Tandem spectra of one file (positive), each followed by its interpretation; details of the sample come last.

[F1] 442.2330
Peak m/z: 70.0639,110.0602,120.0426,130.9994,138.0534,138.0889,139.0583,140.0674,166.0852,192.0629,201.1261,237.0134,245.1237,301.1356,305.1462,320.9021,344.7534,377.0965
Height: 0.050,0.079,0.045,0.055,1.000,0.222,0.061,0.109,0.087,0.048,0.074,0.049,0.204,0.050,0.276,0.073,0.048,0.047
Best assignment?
Tentative composition C24H32N3O5+. (p = 0.55). Eluted at 2.5 min.
Annotated peaks: m/z 70.0639 C4H8N+; m/z 110.0602 C6H8NO+; m/z 120.0426 C7H6NO+; m/z 138.0534 C7H8NO2+; m/z 138.0889 C8H12NO+; m/z 166.0852 C9H12NO2+; m/z 192.0629 C10H10NO3+; m/z 201.1261 C14H17O+; m/z 305.1462 C16H21N2O4+ loss of C8H11NO

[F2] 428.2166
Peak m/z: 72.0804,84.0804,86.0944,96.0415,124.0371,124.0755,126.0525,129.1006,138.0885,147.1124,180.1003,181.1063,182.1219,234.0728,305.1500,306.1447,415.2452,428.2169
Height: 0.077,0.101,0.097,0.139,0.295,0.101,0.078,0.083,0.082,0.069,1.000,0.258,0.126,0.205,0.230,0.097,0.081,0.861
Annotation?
Low-mass fragments fit 86.0944 C5H12N+, 84.0804 C5H10N+, 72.0804 C4H10N+. Eluted at 2.8 min.

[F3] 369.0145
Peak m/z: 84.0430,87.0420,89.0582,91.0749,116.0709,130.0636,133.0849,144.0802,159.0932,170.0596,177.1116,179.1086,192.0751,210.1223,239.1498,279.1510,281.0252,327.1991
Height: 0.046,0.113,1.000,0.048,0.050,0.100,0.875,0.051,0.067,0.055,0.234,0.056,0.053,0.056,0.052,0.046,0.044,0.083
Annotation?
Low-mass fragments fit 89.0582 C4H9O2+, 87.0420 C4H7O2+. Possible markers: 89.0582 (polyethylene glycol unit). Eluted at 2.8 min.

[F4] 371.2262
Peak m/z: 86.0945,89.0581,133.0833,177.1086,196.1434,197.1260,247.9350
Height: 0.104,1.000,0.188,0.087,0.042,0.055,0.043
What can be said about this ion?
Low-mass fragments fit 89.0581 C4H9O2+, 86.0945 C5H12N+. Possible markers: 89.0581 (polyethylene glycol unit). Eluted at 2.9 min.

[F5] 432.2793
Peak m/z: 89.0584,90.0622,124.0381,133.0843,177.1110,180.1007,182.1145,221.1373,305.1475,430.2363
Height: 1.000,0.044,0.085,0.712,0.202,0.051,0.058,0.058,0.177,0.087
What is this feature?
Likely Nonaethylene glycol, OCCOCCOCCOCCOCCOCCOCCOCCOCCO (C18H38O10, [M+NH4]+). Class: Organooxygen compounds. (p = 0.84). Eluted at 3.0 min.
Chance of each structure for C18H38O10 [M+NH4]+: Nonaethylene glycol, OCCOCCOCCOCCOCCOCCOCCOCCOCCO, p=84%; something else, p=16%
Annotated peaks: m/z 89.0584 C4H9O2+ (piece *CCOCCO); m/z 133.0843 C6H13O3+ (piece *CCOCCOCCO); m/z 177.1110 C8H17O4+ (piece *CCOCCOCCOCCO); m/z 180.1007 C10H14NO2+; m/z 182.1145 C10H16NO2+; m/z 221.1373 C10H21O5+ (piece *CCOCCOCCOCCOCCO)

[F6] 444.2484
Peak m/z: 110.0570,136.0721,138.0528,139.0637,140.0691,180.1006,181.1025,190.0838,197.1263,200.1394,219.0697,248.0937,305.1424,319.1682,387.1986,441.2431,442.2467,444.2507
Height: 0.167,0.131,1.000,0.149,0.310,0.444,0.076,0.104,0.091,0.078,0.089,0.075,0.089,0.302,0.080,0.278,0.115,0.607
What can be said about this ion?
Not annotated. Eluted at 3.0 min.

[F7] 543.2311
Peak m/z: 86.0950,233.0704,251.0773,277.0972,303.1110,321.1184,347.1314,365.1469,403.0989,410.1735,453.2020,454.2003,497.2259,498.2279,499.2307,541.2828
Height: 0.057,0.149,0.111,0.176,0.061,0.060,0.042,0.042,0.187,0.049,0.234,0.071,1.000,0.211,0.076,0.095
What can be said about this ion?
Mass differences fit CH2O2 to 497.2259. Low-mass fragments fit 86.0950 C5H12N+. Tentative formulas, best first: C28H35N2O9+ 0.44; C29H39N2O4S2+ 0.12. Eluted at 3.1 min.

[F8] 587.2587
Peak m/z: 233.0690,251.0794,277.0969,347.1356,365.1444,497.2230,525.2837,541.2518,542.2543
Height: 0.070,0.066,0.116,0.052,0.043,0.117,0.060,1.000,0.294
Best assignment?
Mass differences fit CH2O2 to 541.2518. Tentative formulas, best first: C30H39N2O10+ 0.38. Eluted at 3.2 min.

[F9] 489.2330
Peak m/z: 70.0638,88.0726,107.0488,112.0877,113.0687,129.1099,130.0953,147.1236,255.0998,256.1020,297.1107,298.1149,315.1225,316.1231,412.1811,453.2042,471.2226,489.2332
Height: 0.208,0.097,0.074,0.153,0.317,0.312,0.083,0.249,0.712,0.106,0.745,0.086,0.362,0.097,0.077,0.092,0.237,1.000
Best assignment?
Mass differences fit H2O to 471.2226. Low-mass fragments fit 147.1236 C5H15N4O+, 70.0638 C4H8N+. Possible markers: 70.0638 (proline immonium). Tentative formulas, best first: C24H33N4O7+ 0.19. Eluted at 3.3 min.

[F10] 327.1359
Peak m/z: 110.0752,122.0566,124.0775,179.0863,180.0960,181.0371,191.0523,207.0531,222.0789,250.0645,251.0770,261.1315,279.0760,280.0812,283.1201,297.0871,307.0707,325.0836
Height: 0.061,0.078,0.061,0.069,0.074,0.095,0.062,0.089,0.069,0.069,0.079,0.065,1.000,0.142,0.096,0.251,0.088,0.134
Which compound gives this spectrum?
Tentative formulas, best first: C15H23N2O4S+ 0.08. Eluted at 3.3 min.

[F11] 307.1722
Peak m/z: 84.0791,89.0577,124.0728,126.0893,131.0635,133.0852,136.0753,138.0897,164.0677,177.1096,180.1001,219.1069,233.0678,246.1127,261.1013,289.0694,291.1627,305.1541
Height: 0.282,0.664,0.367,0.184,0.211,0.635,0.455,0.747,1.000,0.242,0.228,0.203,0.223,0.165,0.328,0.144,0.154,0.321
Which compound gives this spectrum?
Low-mass fragments fit 89.0577 C4H9O2+, 84.0791 C5H10N+. Possible markers: 89.0577 (polyethylene glycol unit), 84.0791 (lysine or pipecolate immonium). Eluted at 3.4 min.

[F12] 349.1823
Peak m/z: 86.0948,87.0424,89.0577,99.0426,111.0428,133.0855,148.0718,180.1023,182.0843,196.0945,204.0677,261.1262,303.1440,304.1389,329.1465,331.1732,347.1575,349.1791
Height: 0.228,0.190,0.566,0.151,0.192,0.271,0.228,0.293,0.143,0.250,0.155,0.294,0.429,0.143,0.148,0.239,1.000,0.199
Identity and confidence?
Low-mass fragments fit 89.0577 C4H9O2+, 87.0424 C4H7O2+, 86.0948 C5H12N+. Possible markers: 89.0577 (polyethylene glycol unit), 86.0948 (leucine or isoleucine immonium). Eluted at 3.4 min.

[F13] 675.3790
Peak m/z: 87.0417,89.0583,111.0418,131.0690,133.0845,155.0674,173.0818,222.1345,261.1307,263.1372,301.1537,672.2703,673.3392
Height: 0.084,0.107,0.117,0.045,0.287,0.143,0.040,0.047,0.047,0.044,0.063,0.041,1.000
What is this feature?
Low-mass fragments fit 89.0583 C4H9O2+, 87.0417 C4H7O2+. Eluted at 3.5 min.

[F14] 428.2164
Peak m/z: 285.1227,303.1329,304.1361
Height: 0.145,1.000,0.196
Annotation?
Tentative composition C23H30N3O5+. (p = 0.50). Eluted at 3.6 min.

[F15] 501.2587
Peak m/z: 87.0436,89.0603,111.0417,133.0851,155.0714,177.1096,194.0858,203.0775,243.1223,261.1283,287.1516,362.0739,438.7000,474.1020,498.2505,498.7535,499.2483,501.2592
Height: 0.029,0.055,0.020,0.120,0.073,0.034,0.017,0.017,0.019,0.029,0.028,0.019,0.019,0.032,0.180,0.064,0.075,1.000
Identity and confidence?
Low-mass fragments fit 89.0603 C4H9O2+, 87.0436 C4H7O2+. Possible markers: 89.0603 (polyethylene glycol unit). Eluted at 3.6 min.

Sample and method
Species: Homo sapiens
Instrument: maXis
Preparation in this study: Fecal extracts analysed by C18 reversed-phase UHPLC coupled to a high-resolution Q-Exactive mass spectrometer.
Clinical group: Crohn's disease
Material: feces
Study: IBD Severity Part 2 Human Samples
Tags: Human, IBD, Fecal, Serum
Repository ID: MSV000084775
